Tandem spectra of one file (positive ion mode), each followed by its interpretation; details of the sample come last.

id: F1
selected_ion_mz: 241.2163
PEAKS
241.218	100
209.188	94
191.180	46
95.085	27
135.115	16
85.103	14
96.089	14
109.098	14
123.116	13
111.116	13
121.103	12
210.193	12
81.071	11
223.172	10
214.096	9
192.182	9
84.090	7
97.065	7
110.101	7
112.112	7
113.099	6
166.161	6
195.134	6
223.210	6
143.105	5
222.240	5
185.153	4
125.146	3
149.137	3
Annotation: Likely formula C15H28O2 ([M+H]+, ion C15H29O2+). This scan alone may not settle the call. (p = 0.71). It comes off at 453 s.

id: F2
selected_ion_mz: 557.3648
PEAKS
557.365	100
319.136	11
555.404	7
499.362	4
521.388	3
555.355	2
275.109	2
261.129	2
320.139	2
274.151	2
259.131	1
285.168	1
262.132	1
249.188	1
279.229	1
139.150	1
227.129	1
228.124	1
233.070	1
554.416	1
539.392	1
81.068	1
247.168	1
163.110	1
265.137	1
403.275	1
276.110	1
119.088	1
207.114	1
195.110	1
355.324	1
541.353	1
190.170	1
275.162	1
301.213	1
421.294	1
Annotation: Tentatively CCCCCCCCCCCCCCCC(=O)OCCOCCOCCOCCOCCOCC(=O)O or a related isomer (C28H54O9, [M+Na]+). This scan alone may not settle the call. (p = 0.69). It comes off at 455 s.
Ranked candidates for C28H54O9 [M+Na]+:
CCCCCCCCCCCCCCCC(=O)OCCOCCOCCOCCOCCOCC(=O)O: 0.69
other: 0.31

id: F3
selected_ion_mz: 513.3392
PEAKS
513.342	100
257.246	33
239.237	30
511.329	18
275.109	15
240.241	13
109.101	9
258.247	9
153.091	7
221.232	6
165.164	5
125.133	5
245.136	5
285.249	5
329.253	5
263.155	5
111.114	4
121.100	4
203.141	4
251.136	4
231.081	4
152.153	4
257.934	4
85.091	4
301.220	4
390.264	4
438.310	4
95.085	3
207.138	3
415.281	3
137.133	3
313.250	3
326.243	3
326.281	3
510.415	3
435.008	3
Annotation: Best ion formula, uncertain: C28H49O8+. This scan alone may not settle the call. (p = 0.73). It comes off at 456 s.
Ranked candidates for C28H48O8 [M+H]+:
CCCCCCCCCCCCCCCC(=O)OCC(O)C1OC(=O)C2(CCC(OC(C)C)O2)C1=O: 0.27
other: 0.73

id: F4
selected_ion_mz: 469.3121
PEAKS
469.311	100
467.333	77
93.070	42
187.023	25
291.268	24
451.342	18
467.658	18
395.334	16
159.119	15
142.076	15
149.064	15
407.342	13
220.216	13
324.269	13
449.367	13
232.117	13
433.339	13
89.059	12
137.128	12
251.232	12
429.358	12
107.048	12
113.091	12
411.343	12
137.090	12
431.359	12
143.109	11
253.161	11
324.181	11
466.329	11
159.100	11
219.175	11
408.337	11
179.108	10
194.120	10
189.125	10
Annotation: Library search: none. Formula: undetermined. Fragments with one fitting formula: 93.070 C7H9+, 89.059 C4H9O2+. Often a marker: 89.059 (polyethylene glycol unit); isomers are possible. It comes off at 456 s.

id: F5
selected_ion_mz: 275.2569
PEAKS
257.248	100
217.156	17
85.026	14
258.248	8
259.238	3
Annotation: Best ion formula, uncertain: C16H35O3+. (p = 0.61). It comes off at 458 s.

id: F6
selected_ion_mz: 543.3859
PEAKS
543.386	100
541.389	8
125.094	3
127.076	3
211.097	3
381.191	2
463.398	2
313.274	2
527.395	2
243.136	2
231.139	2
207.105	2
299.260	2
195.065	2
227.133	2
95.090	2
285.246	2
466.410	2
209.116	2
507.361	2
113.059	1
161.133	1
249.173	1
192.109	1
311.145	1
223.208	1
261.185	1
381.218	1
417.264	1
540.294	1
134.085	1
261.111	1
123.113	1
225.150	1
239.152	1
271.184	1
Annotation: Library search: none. Formula: undetermined. Fragments with one fitting formula: 161.133 C12H17+, 127.076 C7H11O2+. It comes off at 459 s.

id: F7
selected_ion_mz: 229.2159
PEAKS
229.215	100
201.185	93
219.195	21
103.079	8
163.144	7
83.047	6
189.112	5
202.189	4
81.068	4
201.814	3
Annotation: Likely formula C14H28O2 ([M+H]+, ion C14H29O2+). (p = 0.74). It comes off at 461 s.
Ranked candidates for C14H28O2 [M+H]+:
Ethyl dodecanoate, CCCCCCCCCCCC(=O)OCC: 0.17
other: 0.83

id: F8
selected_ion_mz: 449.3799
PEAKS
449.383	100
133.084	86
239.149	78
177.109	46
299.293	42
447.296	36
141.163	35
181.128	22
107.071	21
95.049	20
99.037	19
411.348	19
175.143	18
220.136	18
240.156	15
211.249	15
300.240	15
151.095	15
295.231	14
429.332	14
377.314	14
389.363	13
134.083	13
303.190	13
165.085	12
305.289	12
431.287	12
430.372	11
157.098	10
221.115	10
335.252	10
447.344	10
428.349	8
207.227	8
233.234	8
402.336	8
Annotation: Composition C25H53O6+; not identified further. This scan alone may not settle the call. It comes off at 464 s.

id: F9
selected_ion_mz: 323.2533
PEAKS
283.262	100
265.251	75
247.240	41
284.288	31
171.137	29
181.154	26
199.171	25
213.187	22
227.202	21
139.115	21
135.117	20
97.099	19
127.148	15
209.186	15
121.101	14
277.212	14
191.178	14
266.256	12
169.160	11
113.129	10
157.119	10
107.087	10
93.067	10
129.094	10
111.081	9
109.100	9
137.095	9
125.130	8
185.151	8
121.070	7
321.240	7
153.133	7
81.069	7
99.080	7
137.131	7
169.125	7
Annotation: Best ion formula, uncertain: C18H36NaO3+. This ion alone may not settle the call. (p = 0.78). It comes off at 464 s.

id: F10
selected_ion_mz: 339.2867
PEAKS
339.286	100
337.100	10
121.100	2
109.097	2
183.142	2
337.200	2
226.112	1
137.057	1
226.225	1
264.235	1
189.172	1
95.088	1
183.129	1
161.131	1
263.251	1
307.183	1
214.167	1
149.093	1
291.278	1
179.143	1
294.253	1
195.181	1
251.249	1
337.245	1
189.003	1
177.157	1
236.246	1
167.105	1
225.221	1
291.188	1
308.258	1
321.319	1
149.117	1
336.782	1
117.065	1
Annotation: Best ion formula, uncertain: C21H39O3+. This scan alone may not settle the call. It comes off at 465 s.

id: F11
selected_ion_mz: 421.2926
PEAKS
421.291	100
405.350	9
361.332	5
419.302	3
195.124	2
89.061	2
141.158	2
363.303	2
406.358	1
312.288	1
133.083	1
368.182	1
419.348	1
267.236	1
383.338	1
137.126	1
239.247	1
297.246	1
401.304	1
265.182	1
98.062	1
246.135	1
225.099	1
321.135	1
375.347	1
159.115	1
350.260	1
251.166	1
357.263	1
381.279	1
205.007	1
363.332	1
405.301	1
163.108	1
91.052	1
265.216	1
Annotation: Best ion formula, uncertain: C23H42NaO5+. This ion alone may not settle the call. It comes off at 465 s.

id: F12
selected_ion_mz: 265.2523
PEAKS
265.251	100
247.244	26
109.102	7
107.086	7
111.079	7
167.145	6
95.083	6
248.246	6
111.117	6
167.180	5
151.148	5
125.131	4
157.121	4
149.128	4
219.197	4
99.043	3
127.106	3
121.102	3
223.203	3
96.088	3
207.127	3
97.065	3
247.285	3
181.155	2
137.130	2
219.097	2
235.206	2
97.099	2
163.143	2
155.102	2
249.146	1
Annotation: Composition C18H33O+; not identified further. It comes off at 465 s.

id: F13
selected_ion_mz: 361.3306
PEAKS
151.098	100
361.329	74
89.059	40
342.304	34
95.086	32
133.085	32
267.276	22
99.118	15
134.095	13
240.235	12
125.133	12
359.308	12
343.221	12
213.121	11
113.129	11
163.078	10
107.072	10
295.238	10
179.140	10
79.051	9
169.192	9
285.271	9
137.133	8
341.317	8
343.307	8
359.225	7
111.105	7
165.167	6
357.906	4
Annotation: Likely formula C21H44O4 ([M+H]+, ion C21H45O4+). It comes off at 465 s.

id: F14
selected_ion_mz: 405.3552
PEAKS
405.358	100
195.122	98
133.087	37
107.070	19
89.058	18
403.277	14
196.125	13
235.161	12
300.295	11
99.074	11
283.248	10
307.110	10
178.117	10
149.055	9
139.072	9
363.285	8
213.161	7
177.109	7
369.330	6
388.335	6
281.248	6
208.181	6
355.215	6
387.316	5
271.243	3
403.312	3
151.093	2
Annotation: Likely formula C23H48O5 ([M+H]+, ion C23H49O5+). This scan alone may not settle the call. (p = 0.82). It comes off at 465 s.
Ranked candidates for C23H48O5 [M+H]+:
2-[2-[2-(2-pentadecoxyethoxy)ethoxy]ethoxy]ethanol, CCCCCCCCCCCCCCCOCCOCCOCCOCCO: 0.29
2-[2-[2-(4-tridecoxybutoxy)ethoxy]ethoxy]ethanol, CCCCCCCCCCCCCOCCCCOCCOCCOCCO: 0.03
2-[2-[2-(2-pentadecan-8-yloxyethoxy)ethoxy]ethoxy]ethanol, CCCCCCCC(CCCCCCC)OCCOCCOCCOCCO: 0.03
other: 0.65

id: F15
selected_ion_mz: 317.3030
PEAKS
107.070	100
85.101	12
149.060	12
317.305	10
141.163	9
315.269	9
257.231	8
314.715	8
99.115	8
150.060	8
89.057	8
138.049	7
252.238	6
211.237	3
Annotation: Likely formula C19H40O3 ([M+H]+, ion C19H41O3+). This scan alone may not settle the call. (p = 0.81). It comes off at 467 s.
Ranked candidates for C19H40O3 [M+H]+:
2-(2-pentadecoxyethoxy)ethanol, CCCCCCCCCCCCCCCOCCOCCO: 0.24
2-[2-(3,7,11-trimethyldodecoxy)ethoxy]ethanol, CC(C)CCCC(C)CCCC(C)CCOCCOCCO: 0.06
CC(C)CCCCCCCCCCCCOCCOCCO (in silico): 0.03
other: 0.67

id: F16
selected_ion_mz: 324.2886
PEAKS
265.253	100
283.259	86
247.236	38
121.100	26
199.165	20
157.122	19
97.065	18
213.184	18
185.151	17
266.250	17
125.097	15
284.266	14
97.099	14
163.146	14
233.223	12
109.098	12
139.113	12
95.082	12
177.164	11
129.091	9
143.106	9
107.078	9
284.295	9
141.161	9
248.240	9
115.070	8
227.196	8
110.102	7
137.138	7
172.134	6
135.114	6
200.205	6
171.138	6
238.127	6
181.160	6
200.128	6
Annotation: Composition C20H38NO2+; not identified further. This scan alone may not settle the call. Some main peaks are unassigned, so the spectrum may be mixed. It comes off at 467 s.

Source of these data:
Organism: Homo sapiens
Acquired on: maXis
Preparation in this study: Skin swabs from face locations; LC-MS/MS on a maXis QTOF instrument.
Time: day 1, 24 hours after first use
Treatment: Colgate facial cleanser
Material: facial skin swab
Data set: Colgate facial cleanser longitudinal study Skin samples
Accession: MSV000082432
